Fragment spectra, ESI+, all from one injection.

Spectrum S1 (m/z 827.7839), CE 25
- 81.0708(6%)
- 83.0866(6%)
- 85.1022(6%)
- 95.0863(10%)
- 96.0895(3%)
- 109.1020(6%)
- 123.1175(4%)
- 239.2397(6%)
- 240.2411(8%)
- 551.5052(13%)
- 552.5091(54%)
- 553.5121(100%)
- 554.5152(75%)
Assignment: By mass alone: 109.1020 C8H13+, 95.0863 C7H11+, 81.0708 C6H9+. Observed at 17.8 min.

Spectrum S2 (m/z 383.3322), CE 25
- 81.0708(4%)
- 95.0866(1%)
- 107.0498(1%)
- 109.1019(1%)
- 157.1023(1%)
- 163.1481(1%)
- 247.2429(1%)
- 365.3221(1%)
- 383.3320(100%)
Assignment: Losses from the precursor: H2O to 365.3221. Main product ions: 365.3221 C27H41+, 157.1023 C12H13+, 95.0866 C7H11+, 81.0708 C6H9+. [M+H]+ of C27H42O; best candidate, uncertain: 3,5-cholestadien-7-one, CC(C)CCCC(C)C1CCC2C3C(=O)C=C4C=CCCC4(C)C3CCC12C. Class: Steroids and steroid derivatives. Observed at 17.7 min.
Chance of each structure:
- 3,5-cholestadien-7-one, CC(C)CCCC(C)C1CCC2C3C(=O)C=C4C=CCCC4(C)C3CCC12C as [M+H]+: 0.51
- CC(C)CCCC(C)C1CCC2C3=CC=C4CC(=O)CCC4(C)C3CCC21C as [M+H]+: 0.13
- 7-Oxocholesterol, CC(C)CCCC(C)C1CCC2C3C(=O)C=C4CC(O)CCC4(C)C3CCC12C as [M+H-H2O]+: 0.04
- CC(C)CCCC(C)C1CCC2C3C(C=O)=C4C=CCCC4(C)C3CCC12C as [M+H]+: 0.04
- none of these: 0.28

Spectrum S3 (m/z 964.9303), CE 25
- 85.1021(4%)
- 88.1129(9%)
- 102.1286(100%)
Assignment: Composition C61H122NO6+; not identified further. Class: Glycerolipids. A better scan would help confirm this. Observed at 17.8 min.

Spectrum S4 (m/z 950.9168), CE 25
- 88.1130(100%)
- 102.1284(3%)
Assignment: Best ion formula, uncertain: C60H120NO6+. Observed at 17.8 min.

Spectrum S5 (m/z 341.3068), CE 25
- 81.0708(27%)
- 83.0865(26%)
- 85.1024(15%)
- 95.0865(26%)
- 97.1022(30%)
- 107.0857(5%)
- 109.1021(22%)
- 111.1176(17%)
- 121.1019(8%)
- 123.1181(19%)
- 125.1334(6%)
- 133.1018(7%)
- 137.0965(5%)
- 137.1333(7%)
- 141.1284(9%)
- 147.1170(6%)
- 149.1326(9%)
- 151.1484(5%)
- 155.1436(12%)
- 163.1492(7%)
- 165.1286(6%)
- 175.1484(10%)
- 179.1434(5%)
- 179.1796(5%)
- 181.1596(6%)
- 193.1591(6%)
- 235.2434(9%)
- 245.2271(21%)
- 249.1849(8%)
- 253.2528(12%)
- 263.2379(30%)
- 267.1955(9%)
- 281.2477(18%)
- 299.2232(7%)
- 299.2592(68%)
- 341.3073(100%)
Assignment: Composition C21H41O3+; not identified further. Possibly formed in the source. Observed at 17.8 min.

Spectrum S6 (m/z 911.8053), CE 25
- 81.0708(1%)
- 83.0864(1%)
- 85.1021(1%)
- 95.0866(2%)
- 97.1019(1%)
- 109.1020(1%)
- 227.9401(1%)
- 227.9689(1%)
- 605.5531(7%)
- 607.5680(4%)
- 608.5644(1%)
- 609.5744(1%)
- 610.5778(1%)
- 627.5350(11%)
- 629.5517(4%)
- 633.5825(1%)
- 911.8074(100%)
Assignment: Ion C57H108NaO6+, likely [M+Na]+ of C57H108O6; structure open. Class: Glycerolipids. Observed at 17.7 min.

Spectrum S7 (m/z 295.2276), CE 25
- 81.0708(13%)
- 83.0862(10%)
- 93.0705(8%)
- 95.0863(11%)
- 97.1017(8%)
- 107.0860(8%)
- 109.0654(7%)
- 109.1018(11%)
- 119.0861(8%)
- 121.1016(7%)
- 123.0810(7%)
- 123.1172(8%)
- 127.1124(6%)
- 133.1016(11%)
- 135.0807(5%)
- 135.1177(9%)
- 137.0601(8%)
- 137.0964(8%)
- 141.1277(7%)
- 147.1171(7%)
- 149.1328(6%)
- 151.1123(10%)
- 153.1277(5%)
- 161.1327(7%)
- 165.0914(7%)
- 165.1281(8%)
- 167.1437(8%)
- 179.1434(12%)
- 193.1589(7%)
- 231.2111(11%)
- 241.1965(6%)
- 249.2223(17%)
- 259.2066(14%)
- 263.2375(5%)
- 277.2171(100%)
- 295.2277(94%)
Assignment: Losses from the precursor: H2O to 277.2171, 2 H2O to 259.2066, CH2O2 to 249.2223, CH2O2 + H2O to 231.2111. Peaks explained: 249.2223 C17H29O+, 133.1016 C10H13+, 109.1018 C8H13+, 95.0863 C7H11+, 83.0862 C6H11+, 81.0708 C6H9+. Ion C18H31O3+, likely [M+H]+ of C18H30O3; structure open. Observed at 17.7 min.

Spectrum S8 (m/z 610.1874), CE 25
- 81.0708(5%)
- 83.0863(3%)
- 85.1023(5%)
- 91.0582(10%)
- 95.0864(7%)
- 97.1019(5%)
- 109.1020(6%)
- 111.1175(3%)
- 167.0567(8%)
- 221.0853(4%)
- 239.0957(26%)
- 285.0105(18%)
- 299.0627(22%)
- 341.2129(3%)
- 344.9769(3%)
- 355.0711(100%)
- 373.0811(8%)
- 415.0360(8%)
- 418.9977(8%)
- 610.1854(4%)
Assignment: Reads as siloxane background ion. Observed at 17.8 min.

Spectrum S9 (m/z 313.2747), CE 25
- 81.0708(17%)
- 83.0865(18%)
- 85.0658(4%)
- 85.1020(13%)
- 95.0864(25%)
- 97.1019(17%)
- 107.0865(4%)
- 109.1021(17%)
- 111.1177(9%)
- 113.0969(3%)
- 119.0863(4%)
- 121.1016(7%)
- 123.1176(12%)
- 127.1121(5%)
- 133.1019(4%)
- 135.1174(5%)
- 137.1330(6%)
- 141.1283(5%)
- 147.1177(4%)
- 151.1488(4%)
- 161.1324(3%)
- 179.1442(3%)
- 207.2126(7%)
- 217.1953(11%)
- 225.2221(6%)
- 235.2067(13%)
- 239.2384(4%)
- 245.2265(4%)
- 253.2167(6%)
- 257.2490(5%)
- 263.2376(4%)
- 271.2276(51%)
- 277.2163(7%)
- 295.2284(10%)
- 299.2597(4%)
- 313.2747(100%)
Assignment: Losses from the precursor: C3H6 to 271.2276. Composition C19H37O3+; not identified further. Possibly formed in the source. Observed at 17.8 min.

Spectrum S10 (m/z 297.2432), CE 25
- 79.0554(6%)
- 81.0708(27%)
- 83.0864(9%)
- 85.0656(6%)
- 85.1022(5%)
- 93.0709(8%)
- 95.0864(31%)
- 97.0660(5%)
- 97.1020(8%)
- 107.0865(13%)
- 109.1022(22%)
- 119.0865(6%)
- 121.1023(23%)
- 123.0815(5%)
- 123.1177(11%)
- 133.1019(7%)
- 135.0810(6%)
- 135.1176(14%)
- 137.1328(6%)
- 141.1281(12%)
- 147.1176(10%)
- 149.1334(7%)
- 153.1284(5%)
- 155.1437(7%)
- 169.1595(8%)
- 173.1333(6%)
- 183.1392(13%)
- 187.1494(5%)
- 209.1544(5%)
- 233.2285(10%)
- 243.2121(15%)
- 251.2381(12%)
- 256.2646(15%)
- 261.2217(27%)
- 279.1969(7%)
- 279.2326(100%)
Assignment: Losses from the precursor: H2O to 279.2326, 2 H2O to 261.2217, CH2O2 to 251.2381, 3 H2O to 243.2121. Composition C18H33O3+; not identified further. Observed at 17.7 min.

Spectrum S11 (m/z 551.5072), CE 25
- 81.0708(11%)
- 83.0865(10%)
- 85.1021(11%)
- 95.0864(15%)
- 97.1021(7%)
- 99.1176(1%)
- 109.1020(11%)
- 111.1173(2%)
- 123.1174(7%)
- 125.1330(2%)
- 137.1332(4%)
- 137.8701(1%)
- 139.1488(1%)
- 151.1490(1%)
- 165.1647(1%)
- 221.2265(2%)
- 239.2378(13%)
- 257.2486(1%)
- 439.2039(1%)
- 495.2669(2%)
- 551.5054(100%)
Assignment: Composition C35H67O4+; not identified further. Class: Glycerolipids. Observed at 17.8 min.

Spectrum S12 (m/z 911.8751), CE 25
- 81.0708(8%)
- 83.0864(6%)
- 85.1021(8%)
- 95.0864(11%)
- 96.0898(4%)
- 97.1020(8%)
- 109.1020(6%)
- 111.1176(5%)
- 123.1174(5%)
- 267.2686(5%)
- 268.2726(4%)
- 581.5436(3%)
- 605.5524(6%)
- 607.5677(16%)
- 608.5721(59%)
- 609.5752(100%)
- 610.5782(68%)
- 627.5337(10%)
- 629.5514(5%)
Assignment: Best ion formula, uncertain: C56H115N2O6+. Another ion of the same compound would help confirm this. The spectrum may be mixed. Observed at 17.8 min.

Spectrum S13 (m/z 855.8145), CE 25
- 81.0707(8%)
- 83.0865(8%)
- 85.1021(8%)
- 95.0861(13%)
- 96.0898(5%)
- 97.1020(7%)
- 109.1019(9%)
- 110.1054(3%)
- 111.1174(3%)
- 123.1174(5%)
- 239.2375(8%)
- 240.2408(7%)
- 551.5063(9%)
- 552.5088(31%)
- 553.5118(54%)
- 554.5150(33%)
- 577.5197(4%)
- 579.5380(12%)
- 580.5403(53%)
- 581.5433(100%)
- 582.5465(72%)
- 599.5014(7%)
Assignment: By mass alone: 109.1019 C8H13+, 95.0861 C7H11+, 81.0707 C6H9+. Observed at 17.8 min.

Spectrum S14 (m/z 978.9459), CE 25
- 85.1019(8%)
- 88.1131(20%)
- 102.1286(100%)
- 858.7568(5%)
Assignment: Best ion formula, uncertain: C62H124NO6+. Class: Glycerolipids. Observed at 17.7 min.

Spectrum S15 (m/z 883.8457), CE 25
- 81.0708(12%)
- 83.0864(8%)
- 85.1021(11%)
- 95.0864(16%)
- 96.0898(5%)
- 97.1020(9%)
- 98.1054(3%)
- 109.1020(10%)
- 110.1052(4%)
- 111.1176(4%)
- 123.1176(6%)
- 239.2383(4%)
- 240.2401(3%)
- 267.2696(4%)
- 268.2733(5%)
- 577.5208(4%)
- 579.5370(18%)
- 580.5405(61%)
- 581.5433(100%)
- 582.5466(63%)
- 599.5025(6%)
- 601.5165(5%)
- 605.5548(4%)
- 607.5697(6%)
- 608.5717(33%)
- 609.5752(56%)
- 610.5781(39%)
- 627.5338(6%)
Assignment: By mass alone: 95.0864 C7H11+, 85.1021 C6H13+, 81.0708 C6H9+. Observed at 17.8 min.

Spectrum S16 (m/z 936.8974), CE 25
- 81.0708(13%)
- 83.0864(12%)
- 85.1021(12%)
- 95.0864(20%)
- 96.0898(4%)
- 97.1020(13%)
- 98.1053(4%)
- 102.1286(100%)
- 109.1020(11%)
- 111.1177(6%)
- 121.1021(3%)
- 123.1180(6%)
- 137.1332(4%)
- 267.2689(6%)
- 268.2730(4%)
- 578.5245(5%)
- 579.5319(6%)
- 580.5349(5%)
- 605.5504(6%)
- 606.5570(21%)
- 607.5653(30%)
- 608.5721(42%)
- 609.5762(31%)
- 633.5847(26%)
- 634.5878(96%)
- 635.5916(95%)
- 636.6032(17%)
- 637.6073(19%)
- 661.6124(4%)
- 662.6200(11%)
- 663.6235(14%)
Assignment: Main product ions: 97.1020 C7H13+, 95.0864 C7H11+, 85.1021 C6H13+, 81.0708 C6H9+. Best ion formula, uncertain: C59H118NO6+. Observed at 17.8 min.

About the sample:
Source: Mus musculus
MS platform: Thermo Q Exactive Plus Orbitrap
Method: positive mode, reversed phase C18
Material: liver
Time: 16 weeks
Treatment: high-fat diet
Genotype: wild type
Sample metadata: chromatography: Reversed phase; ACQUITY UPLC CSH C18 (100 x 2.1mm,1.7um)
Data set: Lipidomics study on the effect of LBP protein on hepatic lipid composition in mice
